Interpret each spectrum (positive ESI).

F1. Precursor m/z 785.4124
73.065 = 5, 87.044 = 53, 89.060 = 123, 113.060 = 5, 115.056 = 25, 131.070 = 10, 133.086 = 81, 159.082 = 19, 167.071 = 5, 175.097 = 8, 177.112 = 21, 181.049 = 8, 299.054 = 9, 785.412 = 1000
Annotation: Low-mass fragments fit 133.086 C6H13O3+, 131.070 C6H11O3+, 89.060 C4H9O2+, 87.044 C4H7O2+. tR 3.5 min.

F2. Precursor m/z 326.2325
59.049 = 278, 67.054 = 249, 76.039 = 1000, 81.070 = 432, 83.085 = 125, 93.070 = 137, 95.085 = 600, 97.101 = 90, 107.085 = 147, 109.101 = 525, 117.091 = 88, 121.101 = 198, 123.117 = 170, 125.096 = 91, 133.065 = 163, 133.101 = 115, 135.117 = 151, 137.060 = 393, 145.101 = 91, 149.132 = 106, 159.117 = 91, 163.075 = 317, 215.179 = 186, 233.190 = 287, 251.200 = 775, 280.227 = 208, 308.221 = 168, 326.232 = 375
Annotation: A weak lead: FA 16:2;O amide of glycine, C18H31NO4, [M+H]+. tR 3.7 min.
Peak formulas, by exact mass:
326.232: C18H32NO4+ precursor
308.221: C18H30NO3+ (loss of H2O)
280.227: C17H30NO2+ (loss of CH2O2)
251.200: C16H27O2+ (loss of C2H5NO2)
233.190: C16H25O+ (loss of C2H7NO3)
215.179: C16H23+
163.075: C10H11O2+
159.117: C12H15+
149.132: C11H17+
145.101: C11H13+
137.060: C8H9O2+
135.117: C10H15+
133.101: C10H13+
133.065: C9H9O+
125.096: C8H13O+
123.117: C9H15+
121.101: C9H13+
117.091: C6H13O2+
109.101: C8H13+
107.085: C8H11+
97.101: C7H13+
95.085: C7H11+
93.070: C7H9+
83.085: C6H11+
81.070: C6H9+
76.039: C2H6NO2+
67.054: C5H7+
59.049: C3H7O+

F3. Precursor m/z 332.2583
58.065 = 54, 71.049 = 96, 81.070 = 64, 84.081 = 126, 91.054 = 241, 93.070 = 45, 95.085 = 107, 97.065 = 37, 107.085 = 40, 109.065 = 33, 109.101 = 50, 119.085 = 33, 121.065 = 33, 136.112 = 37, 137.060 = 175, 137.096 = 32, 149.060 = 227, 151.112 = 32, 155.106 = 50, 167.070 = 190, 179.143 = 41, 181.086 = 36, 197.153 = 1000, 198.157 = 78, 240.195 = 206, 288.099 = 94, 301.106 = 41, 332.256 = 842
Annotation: Ranked ion formulas (unconfirmed): C21H34NO2+ 0.60. Top candidate: [M+H]+ of C21H33NO2. If C21H34NO2+: fragment formulas: 240.195 C14H26NO2+, 197.153 C12H21O2+, 179.143 C12H19O+, 155.106 C9H15O2+, 149.060 C9H9O2+, 137.060 C8H9O2+, 109.101 C8H13+, 107.085 C8H11+, 95.085 C7H11+, 93.070 C7H9+, 91.054 C7H7+, 84.081 C5H10N+, 81.070 C6H9+, 71.049 C4H7O+, 58.065 C3H8N+. tR 4.5 min.

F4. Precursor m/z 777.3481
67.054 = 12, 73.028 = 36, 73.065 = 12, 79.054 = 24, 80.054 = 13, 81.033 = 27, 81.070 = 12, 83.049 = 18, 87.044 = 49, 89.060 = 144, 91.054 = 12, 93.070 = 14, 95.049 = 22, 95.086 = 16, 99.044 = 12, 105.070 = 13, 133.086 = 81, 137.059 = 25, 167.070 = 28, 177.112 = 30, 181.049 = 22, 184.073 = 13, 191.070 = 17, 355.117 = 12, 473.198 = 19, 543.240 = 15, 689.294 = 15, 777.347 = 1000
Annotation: Ion formula probably C34H58NaO18+. This ion alone may not settle the call. tR 4.7 min.
Peak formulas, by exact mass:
777.347: C34H58NaO18+ precursor
543.240: C24H40NaO12+
473.198: C20H34NaO11+
355.117: C20H19O6+
191.070: C11H11O3+
181.049: C9H9O4+
177.112: C8H17O4+
167.070: C9H11O3+
137.059: C8H9O2+
133.086: C6H13O3+
105.070: C8H9+
99.044: C5H7O2+
95.086: C7H11+
95.049: C6H7O+
93.070: C7H9+
91.054: C7H7+
89.060: C4H9O2+
87.044: C4H7O2+
83.049: C5H7O+
81.070: C6H9+
81.033: C5H5O+
79.054: C6H7+
73.065: C4H9O+
73.028: C3H5O2+
67.054: C5H7+

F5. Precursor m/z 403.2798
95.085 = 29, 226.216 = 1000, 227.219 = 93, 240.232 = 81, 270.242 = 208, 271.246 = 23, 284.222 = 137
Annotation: Ion formula probably C20H39N2O6+. Class: Carboxylic acids and derivatives. tR 5.0 min.
Structure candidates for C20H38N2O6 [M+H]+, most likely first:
0.28 CCCCCCCCCCCC(=O)N(CCO)CCN(CC(=O)O)CC(=O)O
0.10 CCCCCCCCCCCC(=O)NCCN(CCOCC(=O)O)CC(=O)O
0.62 other
Peak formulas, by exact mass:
284.222: C16H30NO3+
270.242: C16H32NO2+
240.232: C15H30NO+
226.216: C14H28NO+

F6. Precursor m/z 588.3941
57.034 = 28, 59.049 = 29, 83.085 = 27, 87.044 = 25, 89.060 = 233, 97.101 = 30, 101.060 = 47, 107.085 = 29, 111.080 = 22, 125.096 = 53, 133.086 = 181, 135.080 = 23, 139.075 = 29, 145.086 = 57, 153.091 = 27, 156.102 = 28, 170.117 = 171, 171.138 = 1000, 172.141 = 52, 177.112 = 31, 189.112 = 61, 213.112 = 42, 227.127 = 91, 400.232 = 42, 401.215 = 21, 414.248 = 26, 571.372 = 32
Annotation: Tentatively CCCCCCCC(=O)OCCOCCOCCOCCOCC(O)COCCOCCOCCOCCO or a related isomer (C27H54O12, [M+NH4]+). Class: Glycerolipids. tR 5.2 min.
Structure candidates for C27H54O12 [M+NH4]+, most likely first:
0.30 CCCCCCCC(=O)OCCOCCOCCOCCOCC(O)COCCOCCOCCOCCO
0.03 CCCCCCCC(=O)OCCOCC(O)COCCOCCOCCOCCOCCOCCOCCO (in silico)
0.67 other
Peak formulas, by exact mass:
227.127: C12H19O4+
213.112: C11H17O4+
189.112: C9H17O4+
171.138: C10H19O2+
170.117: C9H16NO2+
145.086: C7H13O3+
133.086: C6H13O3+
125.096: C8H13O+
101.060: C5H9O2+
89.060: C4H9O2+

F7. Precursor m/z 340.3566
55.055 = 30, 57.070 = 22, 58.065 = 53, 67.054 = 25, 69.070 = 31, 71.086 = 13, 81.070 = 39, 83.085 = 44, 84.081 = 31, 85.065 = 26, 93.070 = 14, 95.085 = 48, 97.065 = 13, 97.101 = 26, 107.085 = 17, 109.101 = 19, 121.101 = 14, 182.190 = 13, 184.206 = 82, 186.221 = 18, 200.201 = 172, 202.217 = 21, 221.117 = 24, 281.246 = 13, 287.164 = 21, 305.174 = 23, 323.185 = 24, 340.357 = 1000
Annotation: Ion formula probably C22H46NO+. tR 5.8 min.
Peak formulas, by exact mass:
340.357: C22H46NO+ precursor
202.217: C12H28NO+
200.201: C12H26NO+
186.221: C12H28N+
184.206: C12H26N+
182.190: C12H24N+
121.101: C9H13+
109.101: C8H13+
107.085: C8H11+
97.101: C7H13+
97.065: C6H9O+
95.085: C7H11+
93.070: C7H9+
85.065: C5H9O+
84.081: C5H10N+
83.085: C6H11+
81.070: C6H9+
71.086: C5H11+
69.070: C5H9+
67.054: C5H7+
58.065: C3H8N+
57.070: C4H9+
55.055: C4H7+

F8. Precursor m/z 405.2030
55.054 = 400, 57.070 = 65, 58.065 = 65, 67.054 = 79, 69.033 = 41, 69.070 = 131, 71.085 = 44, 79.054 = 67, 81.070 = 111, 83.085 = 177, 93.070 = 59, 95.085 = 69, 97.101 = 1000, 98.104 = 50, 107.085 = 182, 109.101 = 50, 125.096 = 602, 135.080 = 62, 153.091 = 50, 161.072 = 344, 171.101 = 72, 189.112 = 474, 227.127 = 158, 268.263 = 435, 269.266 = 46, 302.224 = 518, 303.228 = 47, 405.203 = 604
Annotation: Low-mass fragments fit 171.101 C9H15O3+, 135.080 C9H11O+, 125.096 C8H13O+, 109.101 C8H13+, 107.085 C8H11+, 97.101 C7H13+, 95.085 C7H11+, 93.070 C7H9+, 83.085 C6H11+, 81.070 C6H9+, 79.054 C6H7+, 69.070 C5H9+, 67.054 C5H7+, 58.065 C3H8N+, 57.070 C4H9+, 55.054 C4H7+. Ranked ion formulas (unconfirmed): C24H30NaO4+ 0.09. tR 5.9 min.

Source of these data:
Source given for the study: built environment
MS platform: Q Exactive
Preparation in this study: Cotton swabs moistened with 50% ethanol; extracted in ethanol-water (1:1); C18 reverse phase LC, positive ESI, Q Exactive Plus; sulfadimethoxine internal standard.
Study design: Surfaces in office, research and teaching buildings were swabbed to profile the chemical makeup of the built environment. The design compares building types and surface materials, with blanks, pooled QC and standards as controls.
Extract: 50% ethanol
Method: C18 positive ESI Q Exactive Plus
Setting: teaching building
Surface location: building_door_handle
Material: metal surface swab
Study: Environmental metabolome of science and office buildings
Tags: built environment
